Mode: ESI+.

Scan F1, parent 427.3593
57.070 <7> (C4H9+), 69.070 <10> (C5H9+), 81.070 <13> (C6H9+), 83.086 <9> (C6H11+), 85.028 <7> (C4H5O2+), 93.070 <17> (C7H9+),
95.086 <15> (C7H11+), 97.101 <8> (C7H13+), 107.086 <8> (C8H11+), 109.101 <13> (C8H13+), 111.080 <10> (C7H11O+), 121.101 <8>,
173.096 <7> (C12H13O+), 175.112 <9> (C12H15O+), 191.106 <12> (C12H15O2+), 287.200 <10> (C19H27O2+ (C10H20 lost)), 409.350 <7>, 427.360 <100> (precursor)
Annotation: Tentative composition C29H47O2+. This scan alone may not settle the call. Retention 346 s.

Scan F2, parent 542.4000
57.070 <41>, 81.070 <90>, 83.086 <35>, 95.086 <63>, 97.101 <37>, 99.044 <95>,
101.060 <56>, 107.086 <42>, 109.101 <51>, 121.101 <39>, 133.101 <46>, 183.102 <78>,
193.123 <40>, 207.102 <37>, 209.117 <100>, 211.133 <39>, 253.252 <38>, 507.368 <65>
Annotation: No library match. No formula scored well. Fragments with one fitting formula: 109.101 C8H13+, 107.086 C8H11+, 101.060 C5H9O2+, 97.101 C7H13+, 95.086 C7H11+, 83.086 C6H11+, 81.070 C6H9+, 57.070 C4H9+. Retention 343 s.

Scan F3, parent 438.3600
57.070 <35> (C4H9+), 69.070 <44> (C5H9+), 71.086 <33> (C5H11+), 81.070 <82> (C6H9+), 83.086 <43> (C6H11+), 93.070 <47> (C7H9+),
95.086 <96> (C7H11+), 97.101 <39> (C7H13+), 107.086 <30> (C8H11+), 109.101 <61> (C8H13+), 111.080 <46> (C7H11O+), 121.101 <41>,
123.117 <33> (C9H15+), 135.117 <33> (C10H15+), 235.169 <32> (C15H23O2+), 375.326 <80> (C25H43O2+ (CH5NO2 lost)), 385.310 <100> (C26H41O2+ (2 H2O + NH3 lost)), 403.320 <63> (C26H43O3+ (H2O + NH3 lost))
Annotation: C26H48NO4+; most likely C26H44O4 as [M+NH4]+. No structure assigned. This scan alone may not settle the call. Retention 345 s.

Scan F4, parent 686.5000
57.070 <83> (C4H9+), 71.086 <54> (C5H11+), 73.029 <100> (C3H5O2+), 81.070 <62> (C6H9+), 89.060 <65> (C4H9O2+), 93.070 <45> (C7H9+),
95.086 <68> (C7H11+), 97.101 <51> (C7H13+), 107.085 <53> (C8H11+), 109.101 <59> (C8H13+), 125.096 <78>, 127.112 <40> (C8H15O+),
151.112 <46>, 189.112 <50> (C9H17O4+), 227.128 <94> (C12H19O4+), 263.201 <49> (C17H27O2+), 281.211 <79> (C17H29O3+), 371.243 <61> (C20H35O6+)
Annotation: C34H72NO12+; most likely C34H68O12 as [M+NH4]+. No structure assigned. This scan alone may not settle the call. Retention 340 s.
Ranked candidates for C34H68O12 [M+NH4]+: CCCCCCCCCCCCCOCCOCCOCCOCCOCCOCCOCCOCCOCCOCCC(=O)O: 0.14; CCCCCCCCCCCCCOCCOCCOCCOCCOCCOCCOCCOCCOCCOCCOC=O (in silico): 0.10; other: 0.76

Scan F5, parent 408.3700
57.070 <35> (C4H9+), 67.055 <13> (C5H7+), 69.070 <13> (C5H9+), 71.086 <36> (C5H11+), 81.070 <29> (C6H9+), 83.086 <15> (C6H11+),
85.101 <20> (C6H13+), 89.060 <100>, 93.070 <10> (C7H9+), 95.086 <36> (C7H11+), 97.101 <18> (C7H13+), 107.070 <11> (C4H11O3+),
107.086 <11> (C8H11+), 109.101 <22> (C8H13+), 121.101 <11>, 133.086 <41>, 195.123 <40> (C8H19O5+), 391.349 <29>
Annotation: Tentatively 2-[2-[2-(2-tetradecoxyethoxy)ethoxy]ethoxy]ethanol, CCCCCCCCCCCCCCOCCOCCOCCOCCO or a related isomer (C22H46O5, [M+NH4]+). Likely class: Organooxygen compounds. This scan alone may not settle the call. Retention 344 s.
Ranked candidates for C22H46O5 [M+NH4]+: 2-[2-[2-(2-tetradecoxyethoxy)ethoxy]ethoxy]ethanol, CCCCCCCCCCCCCCOCCOCCOCCOCCO: 0.58; other: 0.42

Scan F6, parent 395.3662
57.070 <55> (C4H9+), 69.070 <46> (C5H9+), 71.086 <59> (C5H11+), 81.070 <100> (C6H9+), 83.086 <44> (C6H11+), 85.101 <37> (C6H13+),
93.070 <32> (C7H9+), 95.086 <87> (C7H11+), 97.101 <39> (C7H13+), 107.086 <36> (C8H11+), 109.101 <52> (C8H13+), 121.101 <32>,
133.101 <51>, 135.117 <37> (C10H15+), 145.101 <67> (C11H13+), 147.117 <40> (C11H15+), 159.117 <58> (C12H15+), 395.367 <89> (precursor)
Annotation: C29H47+; most likely C29H50O2 as [M+H-2H2O]+. No structure assigned. Retention 345 s.

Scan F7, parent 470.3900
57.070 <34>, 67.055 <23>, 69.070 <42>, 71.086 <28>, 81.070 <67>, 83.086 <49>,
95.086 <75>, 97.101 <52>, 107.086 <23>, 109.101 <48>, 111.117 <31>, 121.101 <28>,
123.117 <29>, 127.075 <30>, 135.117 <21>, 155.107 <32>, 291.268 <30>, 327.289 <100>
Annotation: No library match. No formula scored well. Fragments with one fitting formula: 135.117 C10H15+, 123.117 C9H15+, 111.117 C8H15+, 109.101 C8H13+, 107.086 C8H11+, 97.101 C7H13+, 95.086 C7H11+, 83.086 C6H11+, 81.070 C6H9+, 71.086 C5H11+, 69.070 C5H9+, 67.055 C5H7+, 57.070 C4H9+. Retention 345 s.

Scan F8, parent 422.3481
57.070 <56> (C4H9+), 67.055 <12> (C5H7+), 69.070 <17> (C5H9+), 71.086 <54> (C5H11+), 73.029 <86> (C3H5O2+), 81.070 <27> (C6H9+),
83.086 <21> (C6H11+), 85.101 <33> (C6H13+), 89.060 <96>, 95.086 <28> (C7H11+), 97.101 <21> (C7H13+), 109.101 <18> (C8H13+),
121.101 <14>, 133.086 <44>, 135.117 <13> (C10H15+), 195.123 <100> (C8H19O5+), 223.118 <14> (C9H19O6+ (C13H29N lost)), 377.328 <12> (C21H45O5+ (CH3NO lost))
Annotation: C22H48NO6+; most likely C22H44O6 as [M+NH4]+. No structure assigned. This scan alone may not settle the call. Retention 342 s.
Ranked candidates for C22H44O6 [M+NH4]+: CCCCCCCCCCCCCOCCOCCOCCOCCOC=O (in silico): 0.16; other: 0.84

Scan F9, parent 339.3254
57.070 <100> (C4H9+), 69.070 <68> (C5H9+), 71.086 <95> (C5H11+), 81.070 <56> (C6H9+), 83.086 <66> (C6H11+), 85.101 <60> (C6H13+),
93.070 <27> (C7H9+), 95.086 <61> (C7H11+), 97.065 <27> (C6H9O+), 97.101 <64> (C7H13+), 107.085 <34> (C8H11+), 109.101 <38> (C8H13+),
121.101 <43>, 125.096 <23>, 135.117 <49> (C10H15+), 149.133 <38> (C11H17+ (C11H26O2 lost)), 163.148 <23> (C12H19+ (C10H24O2 lost)), 303.304 <26> (C22H39+ (2 H2O lost))
Annotation: Tentatively 8-hydroxydocosanoic acid, CCCCCCCCCCCCCCC(O)CCCCCCC(=O)O or a related isomer (C22H44O3, [M+H-H2O]+). Likely class: Fatty Acyls. Retention 345 s.

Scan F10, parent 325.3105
57.070 <100> (C4H9+), 67.055 <45> (C5H7+), 69.070 <67> (C5H9+), 71.086 <78> (C5H11+), 81.070 <93> (C6H9+), 83.086 <65> (C6H11+),
85.101 <48> (C6H13+), 93.070 <28> (C7H9+), 95.086 <97> (C7H11+), 97.065 <29> (C6H9O+), 97.101 <51> (C7H13+), 107.086 <32> (C8H11+),
109.101 <58> (C8H13+), 121.101 <51>, 123.117 <34> (C9H15+), 135.117 <49> (C10H15+ (C11H26O2 lost)), 149.133 <33> (C11H17+ (C10H24O2 lost)), 307.262 <43>
Annotation: Probably FA 21:1, C21H40O2, as [M+H]+. Retention 342 s.

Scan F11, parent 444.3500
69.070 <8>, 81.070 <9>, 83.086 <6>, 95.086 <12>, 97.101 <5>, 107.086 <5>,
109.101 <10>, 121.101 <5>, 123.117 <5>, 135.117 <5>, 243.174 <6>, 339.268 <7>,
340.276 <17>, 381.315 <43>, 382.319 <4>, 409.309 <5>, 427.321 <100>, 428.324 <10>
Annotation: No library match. No formula scored well. Fragments with one fitting formula: 135.117 C10H15+, 123.117 C9H15+, 109.101 C8H13+, 107.086 C8H11+, 97.101 C7H13+, 95.086 C7H11+, 83.086 C6H11+, 81.070 C6H9+, 69.070 C5H9+. Retention 341 s.

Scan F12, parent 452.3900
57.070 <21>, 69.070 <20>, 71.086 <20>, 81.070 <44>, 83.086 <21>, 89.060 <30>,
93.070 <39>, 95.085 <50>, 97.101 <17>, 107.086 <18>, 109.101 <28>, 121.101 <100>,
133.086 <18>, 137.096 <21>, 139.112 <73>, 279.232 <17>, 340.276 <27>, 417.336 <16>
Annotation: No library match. No formula scored well. Fragments with one fitting formula: 109.101 C8H13+, 107.086 C8H11+, 97.101 C7H13+, 95.085 C7H11+, 93.070 C7H9+, 89.060 C4H9O2+, 83.086 C6H11+, 81.070 C6H9+, 71.086 C5H11+, 69.070 C5H9+, 57.070 C4H9+. Retention 345 s.

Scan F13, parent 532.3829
57.070 <82> (C4H9+), 67.055 <14> (C5H7+), 81.070 <10> (C6H9+), 83.086 <12> (C6H11+), 95.049 <7> (C6H7O+), 95.086 <7> (C7H11+),
97.101 <31> (C7H13+), 107.086 <11> (C8H11+), 109.101 <23> (C8H13+), 125.096 <44>, 127.112 <60> (C8H15O+), 171.102 <9> (C9H15O3+),
189.112 <38> (C9H17O4+), 227.128 <89> (C12H19O4+), 327.253 <60> (C19H35O4+), 371.243 <100> (C20H35O6+ (C8H19NO2 lost)), 372.247 <7>, 497.346 <23> (C28H49O7+ (H2O + NH3 lost))
Annotation: Tentative composition C28H54NO8+. Retention 343 s.

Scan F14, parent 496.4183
57.070 <43> (C4H9+), 69.070 <36> (C5H9+), 71.086 <44> (C5H11+), 81.070 <61> (C6H9+), 83.086 <36> (C6H11+), 89.060 <100>,
93.070 <37> (C7H9+), 95.086 <54> (C7H11+), 97.101 <37> (C7H13+), 107.086 <41> (C8H11+), 109.101 <39> (C8H13+), 111.044 <65> (C6H7O2+),
121.101 <42>, 133.086 <60>, 133.101 <43>, 161.096 <39> (C11H13O+), 179.107 <46> (C11H15O2+), 443.352 <35>
Annotation: C26H58NO7+; most likely C26H54O7 as [M+NH4]+. No structure assigned. Likely class: Organooxygen compounds. This scan alone may not settle the call. Retention 344 s.
Ranked candidates for C26H54O7 [M+NH4]+: 3,6,9,12,15,18-Hexaoxadotriacontan-1-ol, CCCCCCCCCCCCCCOCCOCCOCCOCCOCCOCCO: 0.43; CCCCCCCCCCCCCCC(O)COCCOCCOCCOCCOCCO: 0.03; other: 0.54

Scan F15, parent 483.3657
55.055 <26> (C4H7+), 57.070 <47> (C4H9+), 67.055 <24> (C5H7+), 69.070 <25> (C5H9+), 71.086 <43> (C5H11+), 81.070 <61> (C6H9+),
83.086 <54> (C6H11+), 85.101 <27> (C6H13+), 93.070 <21> (C7H9+), 95.086 <57> (C7H11+), 97.065 <17> (C6H9O+), 97.101 <100> (C7H13+),
107.086 <29> (C8H11+), 109.101 <33> (C8H13+), 125.096 <87>, 189.112 <54> (C9H17O4+), 227.128 <24> (C12H19O4+), 483.368 <90> (precursor)
Annotation: Tentative composition C28H51O6+. May be an in-source fragment. Retention 347 s.

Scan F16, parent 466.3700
57.070 <46> (C4H9+), 69.070 <17> (C5H9+), 71.086 <47> (C5H11+), 73.029 <55> (C3H5O2+), 81.070 <38> (C6H9+), 85.101 <27> (C6H13+),
89.060 <100>, 93.070 <16> (C7H9+), 95.086 <31> (C7H11+), 107.085 <13> (C8H11+), 109.101 <17> (C8H13+), 121.101 <17>,
125.096 <15>, 133.086 <74>, 135.117 <15> (C10H15+), 177.112 <13>, 239.149 <78>, 421.353 <15>
Annotation: Tentative composition C31H48NO2+. This ion alone may not settle the call. Retention 341 s.

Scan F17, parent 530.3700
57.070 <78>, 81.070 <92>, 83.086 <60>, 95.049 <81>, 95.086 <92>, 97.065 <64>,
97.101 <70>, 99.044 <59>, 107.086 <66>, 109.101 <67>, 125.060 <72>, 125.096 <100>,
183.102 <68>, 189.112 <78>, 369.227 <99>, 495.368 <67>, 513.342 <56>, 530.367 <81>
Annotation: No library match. Formula candidates: C28H52NO8+ (95% of fragment height). The first would be C28H48O8 as [M+NH4]+. If C28H52NO8+: peaks explained: 513.342 C28H49O8+, 369.227 C20H33O6+, 189.112 C9H17O4+, 183.102 C10H15O3+, 125.060 C7H9O2+, 109.101 C8H13+, 107.086 C8H11+, 99.044 C5H7O2+, 97.101 C7H13+, 97.065 C6H9O+, 95.086 C7H11+, 95.049 C6H7O+, 83.086 C6H11+, 81.070 C6H9+, 57.070 C4H9+. Neutral losses: NH3 to 513.342. Retention 346 s.

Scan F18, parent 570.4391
81.070 <40> (C6H9+), 83.086 <13> (C6H11+), 95.086 <17> (C7H11+), 97.101 <12> (C7H13+), 99.044 <21> (C5H7O2+), 101.060 <14> (C5H9O2+),
107.086 <9> (C8H11+), 109.101 <17> (C8H13+), 121.101 <13>, 133.101 <9>, 149.096 <21>, 163.112 <16> (C11H15O+),
167.107 <32> (C10H15O2+), 191.107 <28> (C12H15O2+), 209.117 <100> (C12H17O3+), 227.128 <16> (C12H19O4+), 327.289 <14> (C20H39O3+), 535.400 <30> (C32H55O6+ (H2O + NH3 lost))
Annotation: Tentative composition C32H60NO7+. This ion alone may not settle the call. Retention 343 s.

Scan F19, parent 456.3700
57.070 <55> (C4H9+), 69.070 <25> (C5H9+), 71.086 <44> (C5H11+), 81.070 <56> (C6H9+), 83.086 <28> (C6H11+), 85.101 <35> (C6H13+),
89.060 <54>, 93.070 <36> (C7H9+), 95.086 <82> (C7H11+), 97.101 <29> (C7H13+), 109.101 <39> (C8H13+), 121.065 <84> (C8H9O+),
121.101 <32>, 123.117 <25> (C9H15+), 165.091 <43> (C10H13O2+), 245.226 <45> (C18H29+), 271.154 <100> (C14H23O5+ (C12H27N lost)), 437.343 <32>
Annotation: C26H50NO5+; most likely C26H46O5 as [M+NH4]+. No structure assigned. This scan alone may not settle the call. Retention 340 s.

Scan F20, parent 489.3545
57.070 <17> (C4H9+), 69.070 <15> (C5H9+), 81.070 <24> (C6H9+), 83.086 <12> (C6H11+), 93.070 <15> (C7H9+), 95.049 <18> (C6H7O+),
95.086 <23> (C7H11+), 107.086 <13> (C8H11+), 109.101 <16> (C8H13+), 111.080 <15> (C7H11O+), 121.101 <13>, 133.101 <14>,
153.091 <14>, 201.148 <14> (C11H21O3+), 383.332 <13> (C27H43O+ (C3H6O4 lost)), 411.326 <28> (C28H43O2+ (C2H6O3 lost)), 471.347 <100> (C30H47O4+ (H2O lost)), 489.352 <17> (precursor)
Annotation: Tentative composition C30H49O5+. Retention 345 s.

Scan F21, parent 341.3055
55.055 <29> (C4H7+), 57.070 <56> (C4H9+), 67.055 <29> (C5H7+), 69.070 <72> (C5H9+), 71.086 <45> (C5H11+), 81.070 <73> (C6H9+),
83.086 <84> (C6H11+), 85.101 <28> (C6H13+), 95.086 <94> (C7H11+), 97.101 <96> (C7H13+), 107.086 <21> (C8H11+), 109.101 <64> (C8H13+),
111.117 <49> (C8H15+), 121.101 <29>, 123.117 <35> (C9H15+), 135.117 <27> (C10H15+), 300.289 <100>, 305.283 <19> (C21H37O+ (2 H2O lost))
Annotation: Composition C21H41O3+; not identified further. May be an in-source fragment. Retention 342 s.

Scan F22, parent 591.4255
81.070 <15> (C6H9+), 95.086 <4> (C7H11+), 411.362 <100> (C29H47O+ (C6H12O6 lost)), 412.366 <11>, 429.373 <6> (C29H49O2+ (C6H10O5 lost))
Annotation: Tentatively CCC(CCC(C)C1CCC2C3C(=O)C=C4CC(OC5OC(CO)C(O)C(O)C5O)CCC4(C)C3CCC12C)C(C)C or a related isomer (C35H58O7, [M+H]+). Likely class: Steroids and steroid derivatives. Retention 343 s.
Ranked candidates for C35H58O7 [M+H]+: CCC(CCC(C)C1CCC2C3C(=O)C=C4CC(OC5OC(CO)C(O)C(O)C5O)CCC4(C)C3CCC12C)C(C)C: 0.67; other: 0.33

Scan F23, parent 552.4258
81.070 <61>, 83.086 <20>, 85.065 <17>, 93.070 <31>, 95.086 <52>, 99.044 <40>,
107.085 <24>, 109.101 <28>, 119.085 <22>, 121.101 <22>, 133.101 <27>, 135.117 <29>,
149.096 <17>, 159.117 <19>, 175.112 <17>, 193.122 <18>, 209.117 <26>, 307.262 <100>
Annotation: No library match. Formula candidates: C32H58NO6+ (100% of fragment height). The first would be C32H54O6 as [M+NH4]+. If C32H58NO6+: main product ions: 307.262 C20H35O2+, 209.117 C12H17O3+, 193.122 C12H17O2+, 175.112 C12H15O+, 159.117 C12H15+, 135.117 C10H15+, 119.085 C9H11+, 109.101 C8H13+, 107.085 C8H11+, 99.044 C5H7O2+, 95.086 C7H11+, 93.070 C7H9+, 85.065 C5H9O+, 83.086 C6H11+, 81.070 C6H9+. Retention 346 s.

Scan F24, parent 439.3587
57.070 <14> (C4H9+), 69.070 <19> (C5H9+), 81.070 <30> (C6H9+), 83.086 <17> (C6H11+), 87.044 <14> (C4H7O2+), 93.070 <15> (C7H9+),
95.086 <41> (C7H11+), 97.101 <15> (C7H13+), 107.085 <17> (C8H11+), 109.101 <24> (C8H13+), 121.101 <19>, 135.117 <15> (C10H15+),
375.326 <22> (C25H43O2+ (C5H4 lost)), 385.310 <25> (C26H41O2+ (C4H6 lost)), 386.314 <14>, 409.347 <28> (C29H45O+ (CH2O lost)), 421.350 <29>, 439.360 <100> (precursor)
Annotation: Tentative composition C30H47O2+. This scan alone may not settle the call. Retention 344 s.

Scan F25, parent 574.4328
57.070 <36> (C4H9+), 71.086 <36> (C5H11+), 81.070 <75> (C6H9+), 93.070 <34> (C7H9+), 95.085 <58> (C7H11+), 97.065 <31> (C6H9O+),
109.101 <52> (C8H13+), 111.044 <31> (C6H7O2+), 121.101 <37>, 163.112 <42> (C11H15O+), 181.122 <46> (C11H17O2+), 191.106 <51> (C12H15O2+),
209.117 <33> (C12H17O3+), 227.128 <53> (C12H19O4+), 275.161 <100>, 283.153 <70> (C15H23O5+), 313.272 <81> (C19H37O3+), 539.395 <59> (C31H55O7+ (H2O + NH3 lost))
Annotation: Tentative composition C31H60NO8+. This scan alone may not settle the call. Retention 347 s.

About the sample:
Sample origin: Homo sapiens
Instrument: Q Exactive
Study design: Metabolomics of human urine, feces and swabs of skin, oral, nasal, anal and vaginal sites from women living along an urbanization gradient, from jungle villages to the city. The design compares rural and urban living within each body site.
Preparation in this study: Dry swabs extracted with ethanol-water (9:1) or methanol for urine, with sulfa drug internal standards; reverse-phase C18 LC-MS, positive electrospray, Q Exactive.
Method: C18 positive ESI, Q Exactive
Clinical group: healthy
Material: oral cavity
Extract: ethanol-water (9:1)
Project: Amerindians UrbanizationGradient
